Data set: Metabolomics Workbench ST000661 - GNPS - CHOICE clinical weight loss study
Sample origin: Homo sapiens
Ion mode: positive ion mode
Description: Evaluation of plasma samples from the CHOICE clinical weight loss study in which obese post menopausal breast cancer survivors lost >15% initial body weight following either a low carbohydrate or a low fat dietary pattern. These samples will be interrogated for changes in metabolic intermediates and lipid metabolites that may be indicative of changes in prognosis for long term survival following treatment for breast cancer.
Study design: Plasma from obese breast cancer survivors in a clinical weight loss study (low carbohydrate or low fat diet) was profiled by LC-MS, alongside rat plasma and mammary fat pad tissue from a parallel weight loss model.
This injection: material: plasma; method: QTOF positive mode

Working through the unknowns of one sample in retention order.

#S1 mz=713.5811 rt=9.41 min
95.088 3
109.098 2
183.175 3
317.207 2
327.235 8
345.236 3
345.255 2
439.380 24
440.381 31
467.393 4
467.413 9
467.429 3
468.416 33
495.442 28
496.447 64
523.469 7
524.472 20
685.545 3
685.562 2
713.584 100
Tentative composition C47H78NaO3+. This ion alone may not settle the call.

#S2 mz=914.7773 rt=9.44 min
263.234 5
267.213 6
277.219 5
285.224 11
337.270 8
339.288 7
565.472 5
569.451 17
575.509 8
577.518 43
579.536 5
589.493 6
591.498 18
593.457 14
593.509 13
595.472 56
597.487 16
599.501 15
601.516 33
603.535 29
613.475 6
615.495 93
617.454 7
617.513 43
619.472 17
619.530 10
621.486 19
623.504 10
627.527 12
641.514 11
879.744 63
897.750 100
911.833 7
Neutral losses: NH3 to 897.750, H2O + NH3 to 879.744. Tentative composition C57H104NO7+.

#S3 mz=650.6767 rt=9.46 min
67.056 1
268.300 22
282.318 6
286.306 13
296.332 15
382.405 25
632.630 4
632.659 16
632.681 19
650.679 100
Tentative composition C43H88NO2+. A better scan would help confirm this.
Candidates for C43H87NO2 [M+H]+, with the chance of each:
CCCCCCCCCCCCCCCCCCCCCCCC(=O)NC(CC)C(O)CCCCCCCCCCCCCCC (in silico) (0.05)
CCCCCCCCCCCCCCCCCCCCCCCC(=O)NC(C)C(O)CCCCCCCCCCCCCCCC (in silico) (0.05)
none of these (0.90)

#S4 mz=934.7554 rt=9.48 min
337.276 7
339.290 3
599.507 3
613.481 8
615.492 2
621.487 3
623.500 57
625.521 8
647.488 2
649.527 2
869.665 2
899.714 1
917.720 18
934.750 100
Tentative composition C59H100NO7+.

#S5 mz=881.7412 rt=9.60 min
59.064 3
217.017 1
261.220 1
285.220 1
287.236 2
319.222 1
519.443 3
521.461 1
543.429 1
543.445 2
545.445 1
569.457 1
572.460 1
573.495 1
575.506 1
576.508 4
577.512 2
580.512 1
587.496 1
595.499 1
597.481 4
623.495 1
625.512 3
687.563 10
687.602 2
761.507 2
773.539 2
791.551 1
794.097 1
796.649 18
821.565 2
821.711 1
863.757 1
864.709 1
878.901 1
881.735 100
Tentative composition C56H98NO6+. The selected precursor is its M+1 isotope peak.

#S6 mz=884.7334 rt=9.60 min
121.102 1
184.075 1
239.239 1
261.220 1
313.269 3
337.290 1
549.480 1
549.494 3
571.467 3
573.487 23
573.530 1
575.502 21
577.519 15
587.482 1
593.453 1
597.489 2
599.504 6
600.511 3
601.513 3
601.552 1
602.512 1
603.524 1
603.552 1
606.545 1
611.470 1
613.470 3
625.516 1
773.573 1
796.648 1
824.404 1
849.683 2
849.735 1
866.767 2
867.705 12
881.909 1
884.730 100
Tentative composition C55H98NO7+.

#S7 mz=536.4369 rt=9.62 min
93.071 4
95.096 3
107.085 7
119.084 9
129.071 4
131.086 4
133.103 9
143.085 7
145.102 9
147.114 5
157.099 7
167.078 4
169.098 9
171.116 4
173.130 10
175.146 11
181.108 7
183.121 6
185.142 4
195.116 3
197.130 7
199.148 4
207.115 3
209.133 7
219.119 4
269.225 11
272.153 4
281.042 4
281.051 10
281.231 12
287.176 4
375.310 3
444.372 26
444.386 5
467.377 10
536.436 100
Small ions: 145.102 C11H13+, 131.086 C10H11+, 107.085 C8H11+, 93.071 C7H9+.

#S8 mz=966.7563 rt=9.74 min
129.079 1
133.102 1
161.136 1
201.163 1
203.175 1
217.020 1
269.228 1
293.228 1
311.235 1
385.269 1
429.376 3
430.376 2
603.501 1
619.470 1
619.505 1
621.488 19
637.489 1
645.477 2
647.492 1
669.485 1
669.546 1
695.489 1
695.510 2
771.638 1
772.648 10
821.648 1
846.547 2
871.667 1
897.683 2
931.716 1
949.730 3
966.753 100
Neutral losses: NH3 to 949.730. Tentative composition C63H100NO6+.

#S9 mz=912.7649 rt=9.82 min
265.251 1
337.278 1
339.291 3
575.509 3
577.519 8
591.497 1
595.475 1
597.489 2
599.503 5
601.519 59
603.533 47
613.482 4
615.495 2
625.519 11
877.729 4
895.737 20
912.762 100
Neutral losses: NH3 to 895.737. Tentative composition C57H102NO7+.

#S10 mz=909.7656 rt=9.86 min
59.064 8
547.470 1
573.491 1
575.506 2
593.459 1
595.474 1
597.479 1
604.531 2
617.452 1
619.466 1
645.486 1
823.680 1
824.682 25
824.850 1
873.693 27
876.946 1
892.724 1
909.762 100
Tentative composition C57H101N2O6+. This ion alone may not settle the call.

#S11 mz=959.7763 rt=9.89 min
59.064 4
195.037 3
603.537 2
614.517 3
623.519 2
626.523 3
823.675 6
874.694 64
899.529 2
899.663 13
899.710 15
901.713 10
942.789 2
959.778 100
Tentative composition C61H103N2O6+. This ion alone may not settle the call.

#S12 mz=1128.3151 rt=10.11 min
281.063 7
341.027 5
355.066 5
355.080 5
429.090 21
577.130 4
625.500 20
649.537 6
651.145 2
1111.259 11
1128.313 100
Reads as siloxane background ion. A better scan would help confirm this.

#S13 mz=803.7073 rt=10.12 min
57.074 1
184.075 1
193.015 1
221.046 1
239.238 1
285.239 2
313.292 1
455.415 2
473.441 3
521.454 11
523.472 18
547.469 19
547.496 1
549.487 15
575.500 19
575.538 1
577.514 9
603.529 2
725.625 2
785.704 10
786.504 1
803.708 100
Tentative composition C51H95O6+. A better scan would help confirm this.

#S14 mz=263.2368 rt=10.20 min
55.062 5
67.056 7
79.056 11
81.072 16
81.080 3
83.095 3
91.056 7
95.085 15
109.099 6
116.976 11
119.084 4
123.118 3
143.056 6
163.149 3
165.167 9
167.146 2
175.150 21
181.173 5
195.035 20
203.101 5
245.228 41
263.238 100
Neutral losses: H2O to 245.228. Likely formula C18H30O ([M+H]+, ion C18H31O+).

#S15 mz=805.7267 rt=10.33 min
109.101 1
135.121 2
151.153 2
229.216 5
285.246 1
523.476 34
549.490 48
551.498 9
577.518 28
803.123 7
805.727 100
Tentative composition C51H97O6+.

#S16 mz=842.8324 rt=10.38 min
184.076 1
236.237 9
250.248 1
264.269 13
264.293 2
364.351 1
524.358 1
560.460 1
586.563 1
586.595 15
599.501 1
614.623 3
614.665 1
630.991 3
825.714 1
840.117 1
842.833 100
A weak lead: Cer 56:3;O2, C56H107NO3, [M+H]+.
